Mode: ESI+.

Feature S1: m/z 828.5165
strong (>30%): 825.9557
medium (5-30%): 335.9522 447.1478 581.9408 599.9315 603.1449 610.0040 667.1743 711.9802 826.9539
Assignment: Tentative composition C36H78NO19+. This scan alone may not settle the call. Some main peaks are unassigned, so the spectrum may be mixed. Eluted at 223 s.

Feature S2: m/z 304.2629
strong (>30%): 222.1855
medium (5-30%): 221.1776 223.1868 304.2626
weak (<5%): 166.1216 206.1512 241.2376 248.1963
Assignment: Ranked ion formulas (unconfirmed): C20H34NO+ (score 0.78, explains 44%). The first would be C20H33NO as [M+H]+. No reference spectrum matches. Eluted at 321 s.

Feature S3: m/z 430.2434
strong (>30%): 216.1233 [C10H18NO4+]
medium (5-30%): 166.9580 195.1480 242.1343 243.1407 271.1210 276.0658 324.9966 328.9626 413.8972
Assignment: [M+H]+ of C21H35NO8; best candidate, uncertain: COC(=O)CCC(=O)OCCN1C(C)(C)CC(OC(=O)CCC(=O)OC)CC1(C)C. Class: Carboxylic acids and derivatives. This scan alone may not settle the call. Estimated probability 0.61. Eluted at 200 s.
Structure candidates for C21H35NO8 [M+H]+, most likely first: 61% COC(=O)CCC(=O)OCCN1C(C)(C)CC(OC(=O)CCC(=O)OC)CC1(C)C; 39% something else

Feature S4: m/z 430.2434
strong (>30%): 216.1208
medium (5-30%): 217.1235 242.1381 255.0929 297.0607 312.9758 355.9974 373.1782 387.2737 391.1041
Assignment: Tentative composition C21H36NO8+. This scan alone may not settle the call. Some main peaks are unassigned, so the spectrum may be mixed. Eluted at 199 s.

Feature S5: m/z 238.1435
strong (>30%): 178.1220 [C11H16NO+ loss of C2H4O2]
medium (5-30%): 179.1278 238.1455 [C13H20NO3+ (precursor)]
Assignment: Ion C13H20NO3+, likely [M+H]+ of C13H19NO3; structure open. Estimated probability 0.71. Eluted at 295 s.

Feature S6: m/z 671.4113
strong (>30%): 473.2791 [C27H39NO6+•] 474.2794 [C20H38N6O7+•]
medium (5-30%): 209.0748 245.1302 271.0095 279.1672 342.1842 [C24H24NO+] 360.1883 [C14H26N5O6+] 376.2173 [C15H30N5O6+] 601.3113
Assignment: Tentative composition C35H55N6O7+. Estimated probability 0.78. Eluted at 244 s.
Structure candidates for C35H54N6O7 [M+H]+, most likely first: 15% CC(C)CC(NC(=O)C(Cc1ccccc1)NC(=O)C1CCCN1C(=O)C1CCCN1C(=O)C(NC(=O)C(N)C(C)C)C(C)C)C(=O)O; 85% something else

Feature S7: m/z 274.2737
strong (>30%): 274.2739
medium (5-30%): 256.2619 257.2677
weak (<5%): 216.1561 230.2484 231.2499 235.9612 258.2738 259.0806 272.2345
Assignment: Ion formula C16H36NO2+; adduct and structure open. This scan alone may not settle the call. Eluted at 317 s.

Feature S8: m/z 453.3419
strong (>30%): 209.1658 227.1745 [C12H23N2O2+]
medium (5-30%): 210.1544 225.1096 [C10H15N3O3+•] 228.1670 229.1754 304.0071 323.1469 369.1424 394.8788
Assignment: Tentative composition C24H45N4O4+. This scan alone may not settle the call. Estimated probability 0.70. Eluted at 81 s.

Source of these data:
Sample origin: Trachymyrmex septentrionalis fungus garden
Instrument: maXis
Sample metadata: extract: dichloromethane/methanol; method: C18 reversed phase, ESI, maXis Q-TOF; material: fungus garden
Title: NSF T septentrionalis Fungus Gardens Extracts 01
